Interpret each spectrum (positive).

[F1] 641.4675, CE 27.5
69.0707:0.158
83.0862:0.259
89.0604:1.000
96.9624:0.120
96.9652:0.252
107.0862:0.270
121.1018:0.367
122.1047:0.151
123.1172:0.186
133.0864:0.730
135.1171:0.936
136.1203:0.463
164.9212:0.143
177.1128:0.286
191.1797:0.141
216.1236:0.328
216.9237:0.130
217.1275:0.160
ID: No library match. No formula scored well. Fragments with one fitting formula: 135.1171 C10H15+, 133.0864 C6H13O3+, 123.1172 C9H15+, 121.1018 C9H13+, 107.0862 C8H11+, 89.0604 C4H9O2+, 83.0862 C6H11+, 69.0707 C5H9+. Commonly read as 133.0864 (polyethylene glycol unit), 89.0604 (polyethylene glycol unit), though other structures fit. Retention time: 3.4 min.

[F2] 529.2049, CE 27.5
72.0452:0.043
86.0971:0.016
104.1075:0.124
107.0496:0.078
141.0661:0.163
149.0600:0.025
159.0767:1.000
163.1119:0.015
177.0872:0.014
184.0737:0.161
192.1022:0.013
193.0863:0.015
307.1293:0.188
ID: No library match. Ranked ion formulas (unconfirmed): C23H33N2O12+, score 0.44. Fragments with one fitting formula: 159.0767 C6H11N2O3+, 141.0661 C6H9N2O2+, 107.0496 C7H7O+, 104.1075 C5H14NO+. The spectrum may be mixed. Retention time: 3.5 min.

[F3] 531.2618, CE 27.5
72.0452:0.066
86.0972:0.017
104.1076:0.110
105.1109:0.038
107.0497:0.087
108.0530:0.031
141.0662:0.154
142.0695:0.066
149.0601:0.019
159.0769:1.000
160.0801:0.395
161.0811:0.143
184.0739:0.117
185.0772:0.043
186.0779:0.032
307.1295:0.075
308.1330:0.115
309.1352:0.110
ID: Ion C28H37N2O8+, likely [M+H]+ of C28H36N2O8; structure open. The selected precursor is its M+2 isotope peak. (p = 0.72). Retention time: 3.5 min.

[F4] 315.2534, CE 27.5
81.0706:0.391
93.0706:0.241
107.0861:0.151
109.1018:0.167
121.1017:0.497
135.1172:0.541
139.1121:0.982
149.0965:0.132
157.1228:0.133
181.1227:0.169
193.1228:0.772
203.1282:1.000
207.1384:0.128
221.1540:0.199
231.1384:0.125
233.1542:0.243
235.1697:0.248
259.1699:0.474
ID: Tentatively Dibutyl sebacate, CCCCOC(=O)CCCCCCCCC(=O)OCCCC or a related isomer (C18H34O4, [M+H]+). (p = 0.56) The spectrum may be mixed. Retention time: 3.6 min.
Chance of each structure for C18H34O4 [M+H]+: Dibutyl sebacate, CCCCOC(=O)CCCCCCCCC(=O)OCCCC (0.36); 10-O-butan-2-yl 1-O-butyl decanedioate, CCCCOC(=O)CCCCCCCCC(=O)OC(C)CC (0.04); 10-octoxy-10-oxodecanoic acid, CCCCCCCCOC(=O)CCCCCCCCC(=O)O (0.03); none of these (0.57)
Assigned peaks: m/z 235.1697 C15H23O2+ loss of C3H12O2; m/z 203.1282 C10H19O4+ loss of C8H16; m/z 157.1228 C9H17O2+ loss of C9H18O2; m/z 149.0965 C10H13O+ loss of C8H22O3; m/z 139.1121 C9H15O+ loss of C9H20O3; m/z 135.1172 C10H15+ loss of C8H20O4; m/z 121.1017 C9H13+ loss of C9H22O4; m/z 109.1018 C8H13+; m/z 107.0861 C8H11+; m/z 93.0706 C7H9+; m/z 81.0706 C6H9+

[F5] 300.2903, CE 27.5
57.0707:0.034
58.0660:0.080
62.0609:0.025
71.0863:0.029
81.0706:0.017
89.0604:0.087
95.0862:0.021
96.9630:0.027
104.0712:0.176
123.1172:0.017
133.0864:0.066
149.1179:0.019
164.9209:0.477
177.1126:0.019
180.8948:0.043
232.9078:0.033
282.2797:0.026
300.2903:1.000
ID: Ion formula C18H38NO2+; adduct and structure open. Retention time: 3.7 min.

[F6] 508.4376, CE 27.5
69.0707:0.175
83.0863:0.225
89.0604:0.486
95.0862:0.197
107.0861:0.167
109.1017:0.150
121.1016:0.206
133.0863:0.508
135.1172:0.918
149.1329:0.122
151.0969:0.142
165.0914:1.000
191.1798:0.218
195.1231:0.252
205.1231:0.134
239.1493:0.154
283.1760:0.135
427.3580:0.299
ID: Ion formula probably C31H58NO4+. The call may need more than this one scan. (p = 0.77). Retention time: 3.7 min.
Assigned peaks: m/z 427.3580 C29H47O2+ loss of C2H11NO2; m/z 205.1231 C13H17O2+; m/z 191.1798 C14H23+; m/z 165.0914 C10H13O2+; m/z 151.0969 C6H15O4+; m/z 149.1329 C11H17+; m/z 135.1172 C10H15+; m/z 121.1016 C9H13+; m/z 109.1017 C8H13+; m/z 107.0861 C8H11+; m/z 95.0862 C7H11+; m/z 83.0863 C6H11+; m/z 69.0707 C5H9+

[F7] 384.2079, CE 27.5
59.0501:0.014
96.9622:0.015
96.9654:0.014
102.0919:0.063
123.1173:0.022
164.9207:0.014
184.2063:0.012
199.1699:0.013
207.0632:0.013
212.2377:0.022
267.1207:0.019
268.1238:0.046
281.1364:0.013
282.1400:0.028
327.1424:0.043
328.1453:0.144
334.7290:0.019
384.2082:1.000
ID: Ion formula C18H32NaO7+; adduct and structure open. The selected precursor is its M+1 isotope peak. Retention time: 3.8 min.

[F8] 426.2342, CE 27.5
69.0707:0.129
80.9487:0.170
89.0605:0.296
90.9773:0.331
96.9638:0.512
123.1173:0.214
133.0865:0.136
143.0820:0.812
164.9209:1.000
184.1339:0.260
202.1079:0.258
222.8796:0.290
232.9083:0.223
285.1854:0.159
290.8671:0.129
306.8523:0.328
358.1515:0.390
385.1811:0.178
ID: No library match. No formula scored well. Fragments with one fitting formula: 143.0820 C6H11N2O2+, 133.0865 C6H13O3+, 123.1173 C9H15+, 89.0605 C4H9O2+. Commonly read as 89.0605 (polyethylene glycol unit), though other structures fit. Retention time: 4.0 min.

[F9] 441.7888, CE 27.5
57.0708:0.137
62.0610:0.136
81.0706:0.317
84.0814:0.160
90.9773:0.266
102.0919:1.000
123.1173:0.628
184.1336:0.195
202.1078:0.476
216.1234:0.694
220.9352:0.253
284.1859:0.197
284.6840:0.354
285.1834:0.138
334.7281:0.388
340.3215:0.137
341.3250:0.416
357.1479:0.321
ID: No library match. No formula scored well. Fragments with one fitting formula: 123.1173 C9H15+, 102.0919 C5H12NO+, 84.0814 C5H10N+, 81.0706 C6H9+. Commonly read as 84.0814 (lysine or pipecolate immonium), though other structures fit. Retention time: 4.0 min.

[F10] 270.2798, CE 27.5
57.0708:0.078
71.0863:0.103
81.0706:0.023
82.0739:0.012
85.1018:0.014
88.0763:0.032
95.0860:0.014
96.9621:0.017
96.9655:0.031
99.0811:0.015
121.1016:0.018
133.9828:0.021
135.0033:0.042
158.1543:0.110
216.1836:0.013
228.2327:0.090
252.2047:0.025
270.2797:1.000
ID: Ion formula probably C17H36NO+. (p = 0.89). Retention time: 4.0 min.
Chance of each structure for C17H35NO [M+H]+: Heptadecanamide, CCCCCCCCCCCCCCCCC(N)=O (0.07); 7-methyl-N-octyloctanamide, CCCCCCCCNC(=O)CCCCCC(C)C (0.03); none of these (0.90)
Assigned peaks: m/z 270.2797 C17H36NO+ (precursor); m/z 228.2327 C14H30NO+ loss of C3H6; m/z 158.1543 C9H20NO+ loss of C8H16; m/z 121.1016 C9H13+ loss of C8H23NO; m/z 99.0811 C6H11O+ loss of C11H25N; m/z 95.0860 C7H11+ loss of C10H25NO; m/z 88.0763 C4H10NO+ loss of C13H26; m/z 85.1018 C6H13+ loss of C11H23NO; m/z 81.0706 C6H9+ loss of C11H27NO; m/z 71.0863 C5H11+ loss of C12H25NO; m/z 57.0708 C4H9+

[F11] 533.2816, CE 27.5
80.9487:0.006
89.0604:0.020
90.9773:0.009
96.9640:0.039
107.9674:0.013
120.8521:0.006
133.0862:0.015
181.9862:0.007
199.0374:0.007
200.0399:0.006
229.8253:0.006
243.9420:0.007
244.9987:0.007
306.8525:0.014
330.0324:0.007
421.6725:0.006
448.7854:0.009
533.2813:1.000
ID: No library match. No formula scored well. Fragments with one fitting formula: 133.0862 C6H13O3+, 89.0604 C4H9O2+. Commonly read as 133.0862 (polyethylene glycol unit), 89.0604 (polyethylene glycol unit), though other structures fit. Retention time: 4.2 min.

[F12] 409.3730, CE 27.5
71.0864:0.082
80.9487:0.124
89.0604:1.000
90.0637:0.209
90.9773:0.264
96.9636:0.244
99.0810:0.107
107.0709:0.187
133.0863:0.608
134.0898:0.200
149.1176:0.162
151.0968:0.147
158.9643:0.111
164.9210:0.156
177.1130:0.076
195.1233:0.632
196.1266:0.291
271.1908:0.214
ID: Tentatively 2-[2-[2-(2-tetradecoxyethoxy)ethoxy]ethoxy]ethanol, CCCCCCCCCCCCCCOCCOCCOCCOCCO or a related isomer (C22H46O5, [M+NH4]+). The selected precursor is its M+1 isotope peak. (p = 0.59). Retention time: 4.2 min.

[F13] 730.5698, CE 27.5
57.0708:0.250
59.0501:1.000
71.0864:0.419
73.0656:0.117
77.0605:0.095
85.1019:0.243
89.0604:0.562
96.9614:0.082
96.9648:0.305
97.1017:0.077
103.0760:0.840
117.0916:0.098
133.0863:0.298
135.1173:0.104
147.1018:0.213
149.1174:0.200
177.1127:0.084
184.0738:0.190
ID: Ion C37H80NO12+, likely [M+NH4]+ of C37H76O12; structure open. (p = 0.87). Retention time: 4.3 min.
Chance of each structure for C37H76O12 [M+NH4]+: CCCCCCCCCCCCCCOCCOCCOCCOCCOCCOCCOCCOCCOCCOCCOCCOC (in silico) (0.19); CCCCCCCCCCCCCCCOCCOCCOCCOCCOCCOCCOCCOCCOCCOCCOCCO (0.05); none of these (0.76)
Assigned peaks: m/z 184.0738 C9H12O4+•; m/z 177.1127 C8H17O4+; m/z 149.1174 C7H17O3+; m/z 147.1018 C7H15O3+; m/z 135.1173 C10H15+; m/z 133.0863 C6H13O3+; m/z 117.0916 C6H13O2+; m/z 103.0760 C5H11O2+; m/z 97.1017 C7H13+; m/z 89.0604 C4H9O2+; m/z 85.1019 C6H13+; m/z 77.0605 C3H9O2+; m/z 73.0656 C4H9O+; m/z 71.0864 C5H11+; m/z 59.0501 C3H7O+; m/z 57.0708 C4H9+

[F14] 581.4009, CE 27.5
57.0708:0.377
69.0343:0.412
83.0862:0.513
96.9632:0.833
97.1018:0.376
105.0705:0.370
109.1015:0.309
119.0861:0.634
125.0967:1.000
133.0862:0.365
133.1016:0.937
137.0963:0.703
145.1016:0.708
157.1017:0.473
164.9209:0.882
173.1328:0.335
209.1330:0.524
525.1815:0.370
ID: Ion formula probably C40H53O3+. The call may need more than this one scan. (p = 0.72). Retention time: 4.3 min.
Assigned peaks: m/z 209.1330 C16H17+; m/z 173.1328 C13H17+; m/z 157.1017 C12H13+; m/z 145.1016 C11H13+; m/z 137.0963 C9H13O+; m/z 133.1016 C10H13+; m/z 125.0967 C8H13O+; m/z 119.0861 C9H11+; m/z 109.1015 C8H13+; m/z 105.0705 C8H9+; m/z 97.1018 C7H13+; m/z 83.0862 C6H11+; m/z 69.0343 C4H5O+; m/z 57.0708 C4H9+

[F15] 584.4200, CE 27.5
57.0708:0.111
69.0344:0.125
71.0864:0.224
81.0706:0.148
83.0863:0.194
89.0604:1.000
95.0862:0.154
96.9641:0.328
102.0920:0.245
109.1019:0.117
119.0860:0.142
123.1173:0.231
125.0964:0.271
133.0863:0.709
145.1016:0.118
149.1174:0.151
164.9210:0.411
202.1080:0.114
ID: Ion C40H55O3+, likely [M+H]+ of C40H54O3; structure open. The selected precursor is its M+1 isotope peak. (p = 0.86). Retention time: 4.3 min.

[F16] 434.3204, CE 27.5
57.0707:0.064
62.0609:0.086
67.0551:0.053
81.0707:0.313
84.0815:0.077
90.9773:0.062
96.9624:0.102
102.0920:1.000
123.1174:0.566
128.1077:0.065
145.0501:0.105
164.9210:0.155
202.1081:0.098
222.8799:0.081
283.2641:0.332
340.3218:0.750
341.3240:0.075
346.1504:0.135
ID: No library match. No formula scored well. Fragments with one fitting formula: 145.0501 C6H9O4+, 128.1077 C7H14NO+, 123.1174 C9H15+, 102.0920 C5H12NO+, 84.0815 C5H10N+, 81.0707 C6H9+. Retention time: 4.6 min.

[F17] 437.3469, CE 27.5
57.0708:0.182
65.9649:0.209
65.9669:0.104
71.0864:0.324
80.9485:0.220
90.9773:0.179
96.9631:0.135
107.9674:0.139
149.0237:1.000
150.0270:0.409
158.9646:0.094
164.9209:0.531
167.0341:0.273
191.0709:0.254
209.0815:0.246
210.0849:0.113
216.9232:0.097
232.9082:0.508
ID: Ion formula C26H46NO4+; adduct and structure open. The selected precursor is its M+1 isotope peak. Retention time: 4.7 min.

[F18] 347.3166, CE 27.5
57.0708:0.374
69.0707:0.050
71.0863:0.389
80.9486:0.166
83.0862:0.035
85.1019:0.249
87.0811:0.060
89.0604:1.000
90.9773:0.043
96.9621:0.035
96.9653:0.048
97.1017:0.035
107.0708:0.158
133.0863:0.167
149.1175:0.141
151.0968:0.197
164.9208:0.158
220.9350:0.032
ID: Tentatively 2-[2-(2-tetradecoxyethoxy)ethoxy]ethanol, CCCCCCCCCCCCCCOCCOCCOCCO or a related isomer (C20H42O4, [M+H]+). (p = 0.69). Retention time: 4.7 min.
Chance of each structure for C20H42O4 [M+H]+: 2-[2-(2-tetradecoxyethoxy)ethoxy]ethanol, CCCCCCCCCCCCCCOCCOCCOCCO (0.69); none of these (0.31)
Assigned peaks: m/z 151.0968 C6H15O4+ loss of C14H28; m/z 149.1175 C7H17O3+ loss of C13H26O; m/z 107.0708 C4H11O3+; m/z 87.0811 C5H11O+; m/z 85.1019 C6H13+; m/z 71.0863 C5H11+; m/z 69.0707 C5H9+; m/z 57.0708 C4H9+

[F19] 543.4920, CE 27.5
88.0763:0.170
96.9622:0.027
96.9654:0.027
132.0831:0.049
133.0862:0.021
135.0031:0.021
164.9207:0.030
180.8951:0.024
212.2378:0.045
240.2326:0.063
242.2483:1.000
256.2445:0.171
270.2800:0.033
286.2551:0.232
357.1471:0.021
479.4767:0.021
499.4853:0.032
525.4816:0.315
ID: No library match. No formula scored well. Mass differences fit H2O to 525.4816. Fragments with one fitting formula: 88.0763 C4H10NO+. Retention time: 4.9 min.

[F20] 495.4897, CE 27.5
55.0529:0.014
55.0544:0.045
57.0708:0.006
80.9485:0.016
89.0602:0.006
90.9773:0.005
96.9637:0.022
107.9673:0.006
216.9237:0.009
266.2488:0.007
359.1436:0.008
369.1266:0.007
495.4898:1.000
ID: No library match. No formula scored well. Fragments with one fitting formula: 89.0602 C4H9O2+, 55.0544 C4H7+. Retention time: 4.9 min.

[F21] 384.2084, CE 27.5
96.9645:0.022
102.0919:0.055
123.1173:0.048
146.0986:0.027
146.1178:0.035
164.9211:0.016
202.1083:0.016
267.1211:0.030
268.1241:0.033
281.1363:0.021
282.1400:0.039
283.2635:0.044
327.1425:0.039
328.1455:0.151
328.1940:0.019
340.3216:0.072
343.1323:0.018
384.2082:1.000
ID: Ion formula C18H32NaO7+; adduct and structure open. The selected precursor is its M+1 isotope peak. Retention time: 4.9 min.

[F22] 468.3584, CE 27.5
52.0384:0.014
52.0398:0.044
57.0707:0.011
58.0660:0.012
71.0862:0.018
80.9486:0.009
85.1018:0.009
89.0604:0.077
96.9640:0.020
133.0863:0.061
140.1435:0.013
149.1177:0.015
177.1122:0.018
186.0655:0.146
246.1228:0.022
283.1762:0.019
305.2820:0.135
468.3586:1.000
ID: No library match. No formula scored well. Fragments with one fitting formula: 149.1177 C7H17O3+, 140.1435 C9H18N+, 133.0863 C6H13O3+, 89.0604 C4H9O2+, 85.1018 C6H13+, 71.0862 C5H11+. Commonly read as 133.0863 (polyethylene glycol unit), 89.0604 (polyethylene glycol unit), though other structures fit. Retention time: 5.0 min.

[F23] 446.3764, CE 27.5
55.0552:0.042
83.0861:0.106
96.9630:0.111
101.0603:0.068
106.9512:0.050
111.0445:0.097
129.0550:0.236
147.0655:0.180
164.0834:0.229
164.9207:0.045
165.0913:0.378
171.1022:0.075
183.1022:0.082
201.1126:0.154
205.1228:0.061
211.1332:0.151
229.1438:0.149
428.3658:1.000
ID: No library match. Ranked ion formulas (unconfirmed): C25H53NO3P+, score 0.15; C27H48N3O2+, score 0.12. Mass differences fit H2O to 428.3658. Fragments with one fitting formula: 171.1022 C9H15O3+, 129.0550 C6H9O3+, 111.0445 C6H7O2+, 101.0603 C5H9O2+, 83.0861 C6H11+. The spectrum may be mixed. Retention time: 5.1 min.

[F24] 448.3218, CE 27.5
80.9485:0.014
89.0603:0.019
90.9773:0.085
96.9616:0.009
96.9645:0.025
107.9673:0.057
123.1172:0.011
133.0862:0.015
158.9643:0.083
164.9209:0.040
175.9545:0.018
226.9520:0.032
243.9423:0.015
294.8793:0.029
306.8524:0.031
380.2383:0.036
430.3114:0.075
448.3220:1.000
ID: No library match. No formula scored well. Mass differences fit H2O to 430.3114. Fragments with one fitting formula: 133.0862 C6H13O3+, 123.1172 C9H15+, 89.0603 C4H9O2+. Commonly read as 133.0862 (polyethylene glycol unit), 89.0603 (polyethylene glycol unit), though other structures fit. Retention time: 5.3 min.

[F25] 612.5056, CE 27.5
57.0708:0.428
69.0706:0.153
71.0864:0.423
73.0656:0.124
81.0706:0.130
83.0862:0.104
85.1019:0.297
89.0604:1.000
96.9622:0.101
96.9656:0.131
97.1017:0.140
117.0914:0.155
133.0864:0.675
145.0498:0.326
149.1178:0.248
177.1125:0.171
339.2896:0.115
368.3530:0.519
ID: Ion C32H70NO9+, likely [M+NH4]+ of C32H66O9; structure open. (p = 0.79). Retention time: 5.4 min.
Chance of each structure for C32H66O9 [M+NH4]+: CCCCCCCCCCCCCCCCOCCOCCOCCOCCOCCOCCOCCOCCO (0.48); CCCCCCCCCCCCCCCCC(O)COCCOCCOCCOCCOCCOCCOCCO (0.04); none of these (0.48)
Assigned peaks: m/z 149.1178 C7H17O3+; m/z 145.0498 C6H9O4+; m/z 117.0914 C6H13O2+; m/z 97.1017 C7H13+; m/z 85.1019 C6H13+; m/z 83.0862 C6H11+; m/z 81.0706 C6H9+; m/z 73.0656 C4H9O+; m/z 71.0864 C5H11+; m/z 69.0706 C5H9+; m/z 57.0708 C4H9+

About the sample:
Organism: Homo sapiens
Mass spectrometer: Thermo Q Exactive Orbitrap
Sample: extract: acetonitrile phase (polar lipids); material: adipose tissue; clinical group: healthy; sample source: Gluteal WAT; chromatography: Reversed phase; Thermo Accucore C18 (150 x 2.1mm,2.6um); extraction phase: ACN
Study: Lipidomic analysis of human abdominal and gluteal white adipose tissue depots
